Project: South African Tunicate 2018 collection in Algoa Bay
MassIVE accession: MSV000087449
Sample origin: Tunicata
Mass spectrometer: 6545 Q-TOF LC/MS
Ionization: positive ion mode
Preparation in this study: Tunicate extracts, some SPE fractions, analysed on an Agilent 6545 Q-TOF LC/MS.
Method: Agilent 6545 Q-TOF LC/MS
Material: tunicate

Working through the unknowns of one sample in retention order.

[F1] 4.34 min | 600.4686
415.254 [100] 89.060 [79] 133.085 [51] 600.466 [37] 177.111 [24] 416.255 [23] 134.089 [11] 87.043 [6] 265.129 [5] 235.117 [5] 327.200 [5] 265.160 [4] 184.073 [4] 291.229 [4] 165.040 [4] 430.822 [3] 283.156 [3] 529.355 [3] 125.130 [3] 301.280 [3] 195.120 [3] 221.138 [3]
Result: [M+NH4]+ of C30H62O10; probably Polidocanol, CCCCCCCCCCCCOCCOCCOCCOCCOCCOCCOCCOCCOCCO or a near isomer. Class: Organooxygen compounds.
Assigned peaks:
87.043 = C4H7O2+
89.060 = C4H9O2+
133.085 = C6H13O3+
165.040 = C5H9O6+
177.111 = C8H17O4+
235.117 = C10H19O6+
265.129 = C11H21O7+
327.200 = C14H31O8+
415.254 = C18H39O10+ (C12H27N lost)
600.466 = C30H66NO10+ (precursor)
Candidates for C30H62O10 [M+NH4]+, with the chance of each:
70% Polidocanol, CCCCCCCCCCCCOCCOCCOCCOCCOCCOCCOCCOCCOCCO
30% none of these

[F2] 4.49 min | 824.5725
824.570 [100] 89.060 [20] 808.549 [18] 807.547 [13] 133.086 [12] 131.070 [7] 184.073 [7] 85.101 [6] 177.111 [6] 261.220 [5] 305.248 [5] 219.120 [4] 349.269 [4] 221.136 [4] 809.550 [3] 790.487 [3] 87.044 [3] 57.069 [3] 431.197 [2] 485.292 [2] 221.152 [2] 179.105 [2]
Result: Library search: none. Formula: undetermined. Neutral losses: NH3 to 807.547. Small ions: 89.060 C4H9O2+, 87.044 C4H7O2+, 85.101 C6H13+, 57.069 C4H9+. Commonly read as 89.060 (polyethylene glycol unit), though other structures fit.

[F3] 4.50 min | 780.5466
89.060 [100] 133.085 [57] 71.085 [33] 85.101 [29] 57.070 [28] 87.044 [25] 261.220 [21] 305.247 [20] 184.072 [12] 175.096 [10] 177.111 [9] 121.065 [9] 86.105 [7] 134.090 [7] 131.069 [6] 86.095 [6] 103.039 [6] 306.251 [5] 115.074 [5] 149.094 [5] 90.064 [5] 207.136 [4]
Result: Likely formula C40H74O13 ([M+NH4]+, ion C40H78NO13+).
Assigned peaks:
57.070 = C4H9+
71.085 = C5H11+
85.101 = C6H13+
87.044 = C4H7O2+
89.060 = C4H9O2+
103.039 = C4H7O3+
121.065 = C8H9O+
133.085 = C6H13O3+
175.096 = C8H15O4+
177.111 = C8H17O4+
261.220 = C18H29O+
305.247 = C20H33O2+
Candidates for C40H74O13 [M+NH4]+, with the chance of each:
13% CCCCCCCCCCc1ccc(OCCOCCOCCOCCOCCOCCOCCOCCOCCOCCOCCOCCO)cc1 (in silico)
87% none of these

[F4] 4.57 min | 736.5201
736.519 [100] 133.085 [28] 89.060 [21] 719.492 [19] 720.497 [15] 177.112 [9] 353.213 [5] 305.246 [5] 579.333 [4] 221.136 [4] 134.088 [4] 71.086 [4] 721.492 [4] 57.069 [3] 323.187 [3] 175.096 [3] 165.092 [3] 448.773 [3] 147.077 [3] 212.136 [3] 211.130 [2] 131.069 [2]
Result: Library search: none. Formula: undetermined. Neutral losses: NH3 to 719.492. Small ions: 147.077 C5H11N2O3+, 89.060 C4H9O2+, 57.069 C4H9+. Commonly read as 89.060 (polyethylene glycol unit), though other structures fit.

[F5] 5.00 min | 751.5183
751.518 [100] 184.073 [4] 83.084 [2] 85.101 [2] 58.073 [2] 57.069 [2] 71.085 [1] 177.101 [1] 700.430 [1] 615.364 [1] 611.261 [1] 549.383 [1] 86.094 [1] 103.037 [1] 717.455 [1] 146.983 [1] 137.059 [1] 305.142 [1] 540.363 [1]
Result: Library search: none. Formula: undetermined. Small ions: 85.101 C6H13+, 71.085 C5H11+, 57.069 C4H9+.

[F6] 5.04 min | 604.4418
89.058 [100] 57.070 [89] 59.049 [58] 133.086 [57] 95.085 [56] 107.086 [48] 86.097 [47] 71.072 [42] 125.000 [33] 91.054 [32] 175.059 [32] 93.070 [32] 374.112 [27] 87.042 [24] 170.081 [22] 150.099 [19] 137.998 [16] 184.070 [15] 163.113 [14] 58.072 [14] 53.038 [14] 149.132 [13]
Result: The ion is C32H62NO9+. A better scan would help confirm this.
Assigned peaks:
53.038 = C4H5+
57.070 = C4H9+
59.049 = C3H7O+
91.054 = C7H7+
93.070 = C7H9+
95.085 = C7H11+
107.086 = C8H11+
149.132 = C11H17+
170.081 = C8H12NO3+
175.059 = C7H11O5+

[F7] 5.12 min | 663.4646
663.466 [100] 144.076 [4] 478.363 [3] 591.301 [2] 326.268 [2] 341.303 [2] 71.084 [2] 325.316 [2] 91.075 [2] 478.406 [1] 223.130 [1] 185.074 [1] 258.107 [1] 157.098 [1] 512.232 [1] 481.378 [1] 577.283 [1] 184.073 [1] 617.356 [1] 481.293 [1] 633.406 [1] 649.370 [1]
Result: Best ion formula, uncertain: C33H68NaO11+. Another ion of the same compound would help confirm this.

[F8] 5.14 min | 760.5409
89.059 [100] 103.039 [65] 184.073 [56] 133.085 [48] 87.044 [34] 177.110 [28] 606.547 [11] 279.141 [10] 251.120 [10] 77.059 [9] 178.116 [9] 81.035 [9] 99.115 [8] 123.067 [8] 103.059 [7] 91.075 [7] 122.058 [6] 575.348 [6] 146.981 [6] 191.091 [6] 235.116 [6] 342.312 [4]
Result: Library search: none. Formula: undetermined. Small ions: 103.039 C4H7O3+, 91.075 C4H11O2+, 89.059 C4H9O2+, 87.044 C4H7O2+. Commonly read as 89.059 (polyethylene glycol unit), though other structures fit.

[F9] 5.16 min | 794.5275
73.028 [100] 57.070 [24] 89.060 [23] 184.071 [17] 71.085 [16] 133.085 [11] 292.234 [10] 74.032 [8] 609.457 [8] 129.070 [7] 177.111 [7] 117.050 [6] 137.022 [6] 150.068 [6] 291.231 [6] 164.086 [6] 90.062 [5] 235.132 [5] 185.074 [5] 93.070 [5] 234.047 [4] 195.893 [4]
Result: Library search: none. Formula: undetermined. Small ions: 129.070 C10H9+, 89.060 C4H9O2+, 73.028 C3H5O2+, 71.085 C5H11+, 57.070 C4H9+. Commonly read as 89.060 (polyethylene glycol unit), though other structures fit.

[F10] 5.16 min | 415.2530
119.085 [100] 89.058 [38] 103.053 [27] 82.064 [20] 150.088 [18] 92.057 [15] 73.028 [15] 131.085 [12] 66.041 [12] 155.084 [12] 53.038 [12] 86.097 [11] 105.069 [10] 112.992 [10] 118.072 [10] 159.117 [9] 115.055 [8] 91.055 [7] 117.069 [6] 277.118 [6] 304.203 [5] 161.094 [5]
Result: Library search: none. Formula: undetermined. Small ions: 159.117 C12H15+, 131.085 C10H11+, 119.085 C9H11+, 117.069 C9H9+, 115.055 C9H7+, 91.055 C7H7+, 86.097 C5H12N+, 82.064 C5H8N+, 73.028 C3H5O2+, 53.038 C4H5+.

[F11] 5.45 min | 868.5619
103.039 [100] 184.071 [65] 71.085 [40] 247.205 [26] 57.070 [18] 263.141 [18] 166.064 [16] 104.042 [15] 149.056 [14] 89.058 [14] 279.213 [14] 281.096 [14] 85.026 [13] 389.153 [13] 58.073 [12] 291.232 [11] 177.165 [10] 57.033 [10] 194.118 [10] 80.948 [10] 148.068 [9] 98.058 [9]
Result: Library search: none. Formula: undetermined. Small ions: 103.039 C4H7O3+, 71.085 C5H11+, 57.070 C4H9+, 57.033 C3H5O+.

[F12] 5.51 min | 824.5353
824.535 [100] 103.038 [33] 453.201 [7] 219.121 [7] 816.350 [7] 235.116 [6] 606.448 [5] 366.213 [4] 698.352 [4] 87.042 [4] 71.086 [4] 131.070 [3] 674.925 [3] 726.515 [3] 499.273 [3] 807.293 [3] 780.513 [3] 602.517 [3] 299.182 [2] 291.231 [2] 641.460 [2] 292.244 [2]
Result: The ion is C41H78NO15+. A better scan would help confirm this.
Assigned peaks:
71.086 = C5H11+
103.038 = C4H7O3+
131.070 = C6H11O3+
291.231 = C19H31O2+
366.213 = C16H32NO8+
453.201 = C22H31NO9+•
499.273 = C22H43O12+
602.517 = C38H68NO4+
641.460 = C36H65O9+ (C5H13NO6 lost)
726.515 = C40H72NO10+ (CH6O5 lost)
780.513 = C39H74NO14+ (C2H4O lost)
824.535 = C41H78NO15+ (precursor)

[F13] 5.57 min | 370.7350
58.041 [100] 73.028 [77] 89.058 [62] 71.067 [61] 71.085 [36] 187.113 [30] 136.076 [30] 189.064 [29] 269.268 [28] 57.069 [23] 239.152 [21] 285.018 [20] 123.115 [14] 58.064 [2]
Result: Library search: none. Formula: undetermined. Small ions: 73.028 C3H5O2+, 71.085 C5H11+, 57.069 C4H9+.

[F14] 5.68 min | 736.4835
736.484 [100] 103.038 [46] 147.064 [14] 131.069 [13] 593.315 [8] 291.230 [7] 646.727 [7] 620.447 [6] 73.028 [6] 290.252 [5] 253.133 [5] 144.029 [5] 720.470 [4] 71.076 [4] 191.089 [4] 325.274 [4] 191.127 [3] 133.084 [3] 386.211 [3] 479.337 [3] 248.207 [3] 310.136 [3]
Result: Best ion formula, uncertain: C37H70NO13+. A better scan would help confirm this.

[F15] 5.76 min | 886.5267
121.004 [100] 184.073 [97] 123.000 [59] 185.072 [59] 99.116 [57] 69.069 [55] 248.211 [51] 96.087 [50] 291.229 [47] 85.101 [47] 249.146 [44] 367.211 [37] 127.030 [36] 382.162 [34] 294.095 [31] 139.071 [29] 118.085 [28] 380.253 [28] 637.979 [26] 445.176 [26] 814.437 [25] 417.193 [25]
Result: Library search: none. Formula: undetermined. Small ions: 99.116 C7H15+, 85.101 C6H13+, 69.069 C5H9+.
